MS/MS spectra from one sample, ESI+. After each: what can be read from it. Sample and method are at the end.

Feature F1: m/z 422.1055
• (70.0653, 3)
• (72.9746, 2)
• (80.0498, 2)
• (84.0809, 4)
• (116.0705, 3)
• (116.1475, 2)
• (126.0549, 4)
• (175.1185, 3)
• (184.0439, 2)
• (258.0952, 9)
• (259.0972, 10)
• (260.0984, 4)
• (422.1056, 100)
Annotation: Fragments with one fitting formula: 126.0549 C6H8NO2+, 116.0705 C5H10NO2+, 84.0809 C5H10N+, 80.0498 C5H6N+, 70.0653 C4H8N+. Formula: undetermined. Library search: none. tR 19 s.

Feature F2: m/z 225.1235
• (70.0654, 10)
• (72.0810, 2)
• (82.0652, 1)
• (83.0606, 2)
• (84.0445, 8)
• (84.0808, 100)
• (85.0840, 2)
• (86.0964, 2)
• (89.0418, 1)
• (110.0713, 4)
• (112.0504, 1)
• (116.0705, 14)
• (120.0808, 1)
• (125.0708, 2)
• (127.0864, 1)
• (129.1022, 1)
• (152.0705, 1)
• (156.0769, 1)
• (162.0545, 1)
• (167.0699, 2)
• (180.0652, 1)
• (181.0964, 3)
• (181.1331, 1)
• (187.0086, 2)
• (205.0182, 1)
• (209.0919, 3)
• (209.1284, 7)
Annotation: Ion formula probably C11H17N2O3+. tR 27 s.
Fragment ions: 70.0654 = C4H8N+; 84.0445 = C4H6NO+; 84.0808 = C5H10N+; 116.0705 = C5H10NO2+

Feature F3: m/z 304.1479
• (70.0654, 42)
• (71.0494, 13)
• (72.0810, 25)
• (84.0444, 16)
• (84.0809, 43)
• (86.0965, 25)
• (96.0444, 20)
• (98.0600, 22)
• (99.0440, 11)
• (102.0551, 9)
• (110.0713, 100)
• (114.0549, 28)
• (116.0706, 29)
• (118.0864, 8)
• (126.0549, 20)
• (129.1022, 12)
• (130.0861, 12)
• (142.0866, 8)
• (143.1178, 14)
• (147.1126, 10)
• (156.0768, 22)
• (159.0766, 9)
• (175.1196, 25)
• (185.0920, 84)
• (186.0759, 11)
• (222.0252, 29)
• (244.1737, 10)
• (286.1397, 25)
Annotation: Fragments with one fitting formula: 147.1126 C6H15N2O2+, 143.1178 C7H15N2O+, 130.0861 C6H12NO2+, 129.1022 C6H13N2O+, 118.0864 C5H12NO2+, 116.0706 C5H10NO2+, 110.0713 C5H8N3+, 102.0551 C4H8NO2+, 99.0440 C5H7O2+, 98.0600 C5H8NO+, 96.0444 C5H6NO+, 86.0965 C5H12N+, 84.0809 C5H10N+, 84.0444 C4H6NO+, 72.0810 C4H10N+, 71.0494 C4H7O+, 70.0654 C4H8N+. Formula: undetermined. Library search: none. tR 27 s.

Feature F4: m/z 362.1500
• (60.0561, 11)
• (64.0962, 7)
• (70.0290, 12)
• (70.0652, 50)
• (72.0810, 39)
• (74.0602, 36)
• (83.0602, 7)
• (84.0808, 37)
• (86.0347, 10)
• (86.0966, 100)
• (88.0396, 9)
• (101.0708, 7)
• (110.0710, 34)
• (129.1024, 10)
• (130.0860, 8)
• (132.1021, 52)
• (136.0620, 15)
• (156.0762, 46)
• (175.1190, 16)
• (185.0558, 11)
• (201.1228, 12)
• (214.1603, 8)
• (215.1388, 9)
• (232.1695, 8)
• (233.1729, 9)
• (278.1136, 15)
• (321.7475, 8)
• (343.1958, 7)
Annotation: Fragments with one fitting formula: 156.0762 C6H10N3O2+, 136.0620 C5H6N5+, 132.1021 C6H14NO2+, 130.0860 C6H12NO2+, 129.1024 C6H13N2O+, 110.0710 C5H8N3+, 101.0708 C4H9N2O+, 88.0396 C3H6NO2+, 86.0966 C5H12N+, 84.0808 C5H10N+, 83.0602 C4H7N2+, 74.0602 C3H8NO+, 72.0810 C4H10N+, 70.0652 C4H8N+, 70.0290 C3H4NO+. Formula: undetermined. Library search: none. tR 53 s.

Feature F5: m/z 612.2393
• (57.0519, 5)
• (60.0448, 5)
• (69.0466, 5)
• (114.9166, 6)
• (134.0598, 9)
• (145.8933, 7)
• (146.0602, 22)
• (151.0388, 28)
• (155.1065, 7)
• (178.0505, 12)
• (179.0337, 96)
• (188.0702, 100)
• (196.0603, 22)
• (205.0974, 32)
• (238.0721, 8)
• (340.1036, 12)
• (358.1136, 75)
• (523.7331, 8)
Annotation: Fragments with one fitting formula: 155.1065 C9H15O2+, 60.0448 C2H6NO+. Formula: undetermined. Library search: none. tR 55 s.

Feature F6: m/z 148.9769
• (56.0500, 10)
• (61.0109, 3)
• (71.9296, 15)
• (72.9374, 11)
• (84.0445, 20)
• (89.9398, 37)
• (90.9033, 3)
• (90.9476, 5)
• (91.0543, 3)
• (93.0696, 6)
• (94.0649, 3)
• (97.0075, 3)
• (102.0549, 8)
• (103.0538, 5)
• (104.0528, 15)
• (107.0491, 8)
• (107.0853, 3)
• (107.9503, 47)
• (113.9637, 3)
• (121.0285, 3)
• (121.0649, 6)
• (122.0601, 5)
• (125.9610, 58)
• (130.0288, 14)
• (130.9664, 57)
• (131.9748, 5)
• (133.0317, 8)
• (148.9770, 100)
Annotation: Likely iron adduct ion: FeC2H7NO3+. tR 59 s.

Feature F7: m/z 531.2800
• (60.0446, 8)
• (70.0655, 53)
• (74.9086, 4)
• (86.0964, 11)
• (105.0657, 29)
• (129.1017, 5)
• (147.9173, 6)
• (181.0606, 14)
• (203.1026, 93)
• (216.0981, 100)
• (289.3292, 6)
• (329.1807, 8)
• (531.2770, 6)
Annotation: Fragments with one fitting formula: 105.0657 C3H9N2O2+, 86.0964 C5H12N+, 70.0655 C4H8N+, 60.0446 C2H6NO+. Candidate ion formulas, none certain: C27H39N4O7+, score 0.10. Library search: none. tR 65 s.

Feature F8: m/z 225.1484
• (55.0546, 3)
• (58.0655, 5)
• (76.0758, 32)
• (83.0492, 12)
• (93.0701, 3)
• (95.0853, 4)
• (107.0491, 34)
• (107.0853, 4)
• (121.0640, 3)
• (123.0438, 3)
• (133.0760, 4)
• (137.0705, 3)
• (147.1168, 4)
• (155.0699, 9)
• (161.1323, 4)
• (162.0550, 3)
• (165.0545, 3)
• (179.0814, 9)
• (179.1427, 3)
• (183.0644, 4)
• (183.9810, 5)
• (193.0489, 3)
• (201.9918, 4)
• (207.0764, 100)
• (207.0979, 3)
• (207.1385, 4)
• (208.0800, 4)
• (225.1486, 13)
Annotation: Ion C13H21O3+, likely [M+H]+ of C13H20O3; structure open. Much of the strong signal is not assigned to this ion. tR 90 s.

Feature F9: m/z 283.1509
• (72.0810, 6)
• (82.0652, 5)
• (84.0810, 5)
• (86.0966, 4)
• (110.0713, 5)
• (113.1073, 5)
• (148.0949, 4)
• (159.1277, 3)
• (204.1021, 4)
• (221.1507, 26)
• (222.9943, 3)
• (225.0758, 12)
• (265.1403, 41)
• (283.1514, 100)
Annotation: Precursor loses H2O to 265.1403. Fragments with one fitting formula: 113.1073 C6H13N2+, 110.0713 C5H8N3+, 86.0966 C5H12N+, 84.0810 C5H10N+, 82.0652 C5H8N+, 72.0810 C4H10N+. Formula: undetermined. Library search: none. tR 90 s.

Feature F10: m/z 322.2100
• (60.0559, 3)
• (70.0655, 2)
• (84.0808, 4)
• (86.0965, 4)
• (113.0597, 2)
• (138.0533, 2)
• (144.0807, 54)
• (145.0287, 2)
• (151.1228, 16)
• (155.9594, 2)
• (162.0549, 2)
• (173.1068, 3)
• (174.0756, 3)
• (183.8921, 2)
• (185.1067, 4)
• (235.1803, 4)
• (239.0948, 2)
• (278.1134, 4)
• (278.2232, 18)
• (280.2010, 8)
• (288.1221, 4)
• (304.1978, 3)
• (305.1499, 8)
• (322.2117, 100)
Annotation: Precursor loses C2H2O to 280.2010. Fragments with one fitting formula: 173.1068 C11H13N2+, 151.1228 C9H15N2+, 86.0965 C5H12N+, 84.0808 C5H10N+. Formula: undetermined. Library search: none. tR 91 s.

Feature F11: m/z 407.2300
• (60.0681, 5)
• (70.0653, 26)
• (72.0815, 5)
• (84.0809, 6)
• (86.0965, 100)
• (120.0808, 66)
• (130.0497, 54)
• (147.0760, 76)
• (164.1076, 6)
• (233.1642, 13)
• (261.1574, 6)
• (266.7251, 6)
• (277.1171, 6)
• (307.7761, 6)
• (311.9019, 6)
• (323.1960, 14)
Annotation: Tentatively Leu-Phe-Gln, CC(C)CC(N)C(=O)NC(Cc1ccccc1)C(=O)NC(CCC(N)=O)C(=O)O or a related isomer (C20H30N4O5, [M+H]+). Class: Polypeptides. tR 112 s.
Fragment ions: 70.0653 = C4H8N+; 72.0815 = C4H10N+; 84.0809 = C5H10N+; 86.0965 = C5H12N+; 120.0808 = C8H10N+; 130.0497 = C5H8NO3+; 147.0760 = C5H11N2O3+; 164.1076 = C10H14NO+; 233.1642 = C14H21N2O+; 323.1960 = C17H27N2O4+
Structure candidates for C20H30N4O5 [M+H]+, most likely first: Leu-Phe-Gln, CC(C)CC(N)C(=O)NC(Cc1ccccc1)C(=O)NC(CCC(N)=O)C(=O)O: 0.21; Ile-Phe-Gln, CCC(C)C(N)C(=O)NC(Cc1ccccc1)C(=O)NC(CCC(N)=O)C(=O)O: 0.18; something else: 0.61

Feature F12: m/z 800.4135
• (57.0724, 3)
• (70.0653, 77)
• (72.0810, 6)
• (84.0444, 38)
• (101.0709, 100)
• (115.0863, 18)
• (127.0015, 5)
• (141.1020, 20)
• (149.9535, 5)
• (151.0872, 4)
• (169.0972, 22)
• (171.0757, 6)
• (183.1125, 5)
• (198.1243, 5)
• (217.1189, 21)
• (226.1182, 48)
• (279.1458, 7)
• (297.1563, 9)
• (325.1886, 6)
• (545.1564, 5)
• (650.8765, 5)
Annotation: Ion formula probably C34H58N9O13+. tR 127 s.
Fragment ions: 70.0653 = C4H8N+; 72.0810 = C4H10N+; 84.0444 = C4H6NO+; 101.0709 = C4H9N2O+; 115.0863 = C5H11N2O+; 141.1020 = C7H13N2O+; 151.0872 = C8H11N2O+; 169.0972 = C8H13N2O2+; 171.0757 = C7H11N2O3+; 183.1125 = C9H15N2O2+; 198.1243 = C9H16N3O2+; 226.1182 = C10H16N3O3+; 279.1458 = C13H19N4O3+; 325.1886 = C16H21N8+

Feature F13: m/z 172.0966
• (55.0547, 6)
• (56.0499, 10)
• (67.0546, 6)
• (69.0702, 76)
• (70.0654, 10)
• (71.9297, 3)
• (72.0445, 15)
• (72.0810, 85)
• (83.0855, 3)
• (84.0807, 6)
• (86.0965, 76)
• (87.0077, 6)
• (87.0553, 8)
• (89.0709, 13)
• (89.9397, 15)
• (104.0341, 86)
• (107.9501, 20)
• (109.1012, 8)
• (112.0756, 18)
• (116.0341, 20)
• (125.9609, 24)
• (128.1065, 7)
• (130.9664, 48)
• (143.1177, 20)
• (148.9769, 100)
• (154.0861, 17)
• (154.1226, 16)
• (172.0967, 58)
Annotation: Composition C8H14NO3+; not identified further. tR 129 s.
Fragment ions: 55.0547 = C4H7+; 56.0499 = C3H6N+; 67.0546 = C5H7+; 69.0702 = C5H9+; 70.0654 = C4H8N+; 72.0445 = C3H6NO+; 72.0810 = C4H10N+; 84.0807 = C5H10N+; 86.0965 = C5H12N+; 87.0077 = C3H3O3+; 104.0341 = C3H6NO3+; 112.0756 = C6H10NO+; 116.0341 = C4H6NO3+; 128.1065 = C7H14NO+; 154.0861 = C8H12NO2+; 172.0967 = C8H14NO3+ (precursor)

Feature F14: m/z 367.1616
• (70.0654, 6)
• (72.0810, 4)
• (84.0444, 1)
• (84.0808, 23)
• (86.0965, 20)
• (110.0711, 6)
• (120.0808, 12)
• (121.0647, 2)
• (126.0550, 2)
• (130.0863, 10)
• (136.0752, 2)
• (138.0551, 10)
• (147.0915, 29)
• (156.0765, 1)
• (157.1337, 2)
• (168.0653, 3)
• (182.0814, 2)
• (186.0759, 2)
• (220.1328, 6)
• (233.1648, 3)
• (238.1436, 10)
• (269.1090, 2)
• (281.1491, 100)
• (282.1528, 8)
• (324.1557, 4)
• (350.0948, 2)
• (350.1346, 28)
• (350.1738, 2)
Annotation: Precursor loses NH3 to 350.1346. Candidate ion formulas, none certain: C16H23N4O6+, score 0.52; C19H24N2NaO4+, score 0.10. Assuming C16H23N4O6+: assigned ions: 350.1346 C16H20N3O6+, 324.1557 C15H22N3O5+, 281.1491 C14H21N2O4+, 238.1436 C13H20NO3+, 220.1328 C13H18NO2+, 147.0915 C9H11N2+, 138.0551 C7H8NO2+, 130.0863 C6H12NO2+, 120.0808 C8H10N+, 110.0711 C5H8N3+, 86.0965 C5H12N+, 84.0808 C5H10N+, 72.0810 C4H10N+, 70.0654 C4H8N+. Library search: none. tR 135 s.

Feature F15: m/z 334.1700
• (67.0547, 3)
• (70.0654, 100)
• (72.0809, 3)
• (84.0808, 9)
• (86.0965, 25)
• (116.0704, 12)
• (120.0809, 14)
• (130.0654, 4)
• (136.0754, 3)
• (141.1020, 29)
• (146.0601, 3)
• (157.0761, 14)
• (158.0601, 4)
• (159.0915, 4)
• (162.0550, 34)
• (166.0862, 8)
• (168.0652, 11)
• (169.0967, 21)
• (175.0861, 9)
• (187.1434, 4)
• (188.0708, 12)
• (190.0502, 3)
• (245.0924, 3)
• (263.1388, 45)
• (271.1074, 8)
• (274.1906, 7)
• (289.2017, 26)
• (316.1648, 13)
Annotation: Fragments with one fitting formula: 157.0761 C10H9N2+, 141.1020 C7H13N2O+, 120.0809 C8H10N+, 116.0704 C5H10NO2+, 86.0965 C5H12N+, 84.0808 C5H10N+, 70.0654 C4H8N+. Formula: undetermined. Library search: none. tR 137 s.

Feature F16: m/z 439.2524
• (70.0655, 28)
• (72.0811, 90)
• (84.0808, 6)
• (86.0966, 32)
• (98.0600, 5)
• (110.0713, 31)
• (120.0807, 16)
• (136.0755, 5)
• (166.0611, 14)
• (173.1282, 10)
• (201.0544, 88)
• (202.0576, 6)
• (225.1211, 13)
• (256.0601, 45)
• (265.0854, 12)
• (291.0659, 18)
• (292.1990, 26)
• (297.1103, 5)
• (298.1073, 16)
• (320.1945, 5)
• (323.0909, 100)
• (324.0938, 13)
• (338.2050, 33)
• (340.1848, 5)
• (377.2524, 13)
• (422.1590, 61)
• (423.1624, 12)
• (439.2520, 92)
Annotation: Ion C19H36N4NaO6+, likely [M+Na]+ of C19H36N4O6; structure open. Class: Polypeptides. Another ion of the same compound would help confirm this. tR 138 s.
Fragment ions: 70.0655 = C4H8N+; 72.0811 = C4H10N+; 84.0808 = C5H10N+; 86.0966 = C5H12N+; 98.0600 = C5H8NO+; 110.0713 = C5H8N3+; 120.0807 = C8H10N+; 136.0755 = C8H10NO+; 166.0611 = C7H8N3O2+; 173.1282 = C8H17N2O2+; 201.0544 = C12H9O3+; 225.1211 = C9H18N2NaO3+; 292.1990 = C14H27N3NaO2+; 320.1945 = C15H27N3NaO3+; 338.2050 = C15H29N3NaO4+; 340.1848 = C14H27N3NaO5+; 377.2524 = C18H34N4NaO3+; 439.2520 = C19H36N4NaO6+ (precursor)

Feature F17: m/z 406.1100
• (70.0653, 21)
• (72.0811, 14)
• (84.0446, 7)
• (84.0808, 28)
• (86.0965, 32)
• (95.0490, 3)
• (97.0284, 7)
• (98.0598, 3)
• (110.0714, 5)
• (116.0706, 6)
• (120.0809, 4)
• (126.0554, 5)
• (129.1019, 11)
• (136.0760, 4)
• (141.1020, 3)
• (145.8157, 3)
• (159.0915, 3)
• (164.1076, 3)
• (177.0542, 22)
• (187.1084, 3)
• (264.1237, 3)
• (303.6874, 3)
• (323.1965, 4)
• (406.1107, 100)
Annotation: Fragments with one fitting formula: 159.0915 C10H11N2+, 141.1020 C7H13N2O+, 136.0760 C8H10NO+, 129.1019 C6H13N2O+, 126.0554 C6H8NO2+, 120.0809 C8H10N+, 116.0706 C5H10NO2+, 110.0714 C5H8N3+, 98.0598 C5H8NO+, 97.0284 C5H5O2+, 95.0490 C6H7O+, 86.0965 C5H12N+, 84.0808 C5H10N+, 84.0446 C4H6NO+, 72.0811 C4H10N+, 70.0653 C4H8N+. Candidate ion formulas, none certain: C15H24N3O6S2+, score 0.11. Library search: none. tR 140 s.

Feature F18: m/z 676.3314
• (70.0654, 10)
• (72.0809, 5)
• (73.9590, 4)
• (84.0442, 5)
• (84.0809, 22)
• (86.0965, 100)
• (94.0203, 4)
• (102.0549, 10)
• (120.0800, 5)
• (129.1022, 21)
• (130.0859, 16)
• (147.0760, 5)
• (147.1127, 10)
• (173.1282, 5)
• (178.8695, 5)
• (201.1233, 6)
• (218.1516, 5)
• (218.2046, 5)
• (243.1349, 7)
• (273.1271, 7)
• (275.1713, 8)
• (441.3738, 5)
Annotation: Ion formula probably C28H50N7O10S+. tR 155 s.
Fragment ions: 70.0654 = C4H8N+; 72.0809 = C4H10N+; 84.0442 = C4H6NO+; 84.0809 = C5H10N+; 86.0965 = C5H12N+; 102.0549 = C4H8NO2+; 120.0800 = C8H10N+; 129.1022 = C6H13N2O+; 130.0859 = C6H12NO2+; 147.0760 = C5H11N2O3+; 147.1127 = C6H15N2O2+; 173.1282 = C8H17N2O2+; 201.1233 = C9H17N2O3+; 275.1713 = C11H23N4O4+
Structure candidates for C28H49N7O10S [M+H]+, most likely first: CSCCC(NC=O)C(=O)NC(CC(C)C)C(=O)NC(CCC(=O)O)C(=O)NCC(=O)NC(C)C(=O)NC(CCCCN)C(=O)O (in silico): 0.12; something else: 0.88

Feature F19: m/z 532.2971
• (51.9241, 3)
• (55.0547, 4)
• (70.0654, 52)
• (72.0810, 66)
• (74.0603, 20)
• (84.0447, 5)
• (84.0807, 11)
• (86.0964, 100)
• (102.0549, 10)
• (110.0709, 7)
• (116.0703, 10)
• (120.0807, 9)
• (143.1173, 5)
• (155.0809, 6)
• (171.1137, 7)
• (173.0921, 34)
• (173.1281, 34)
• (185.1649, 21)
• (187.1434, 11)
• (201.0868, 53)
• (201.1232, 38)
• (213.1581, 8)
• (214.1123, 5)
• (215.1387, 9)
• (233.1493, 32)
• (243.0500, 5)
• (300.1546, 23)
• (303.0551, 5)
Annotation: Ion C23H42N5O9+, likely [M+H]+ of C23H41N5O9; structure open. tR 160 s.
Fragment ions: 55.0547 = C4H7+; 70.0654 = C4H8N+; 72.0810 = C4H10N+; 74.0603 = C3H8NO+; 84.0447 = C4H6NO+; 84.0807 = C5H10N+; 86.0964 = C5H12N+; 102.0549 = C4H8NO2+; 110.0709 = C5H8N3+; 116.0703 = C5H10NO2+; 120.0807 = C8H10N+; 143.1173 = C7H15N2O+; 155.0809 = C7H11N2O2+; 171.1137 = C8H15N2O2+; 173.0921 = C7H13N2O3+; 173.1281 = C8H17N2O2+; 185.1649 = C10H21N2O+; 187.1434 = C9H19N2O2+; 201.0868 = C8H13N2O4+; 201.1232 = C9H17N2O3+; 215.1387 = C10H19N2O3+; 233.1493 = C10H21N2O4+; 243.0500 = C10H11O7+; 300.1546 = C13H22N3O5+

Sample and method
Sample origin: Homo sapiens
MS platform: Q Exactive
Study design: A practice dataset for characterizing human fecal extracts. Feces were resuspended in different solvents (acetonitrile or methanol) at two concentrations (5 and 50), with solvent controls, blank injections, washes and a standard mix.
Preparation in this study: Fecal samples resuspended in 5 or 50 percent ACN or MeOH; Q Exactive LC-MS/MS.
Extract: 50% methanol
Material: feces
Title: Fecal characterization test dataset
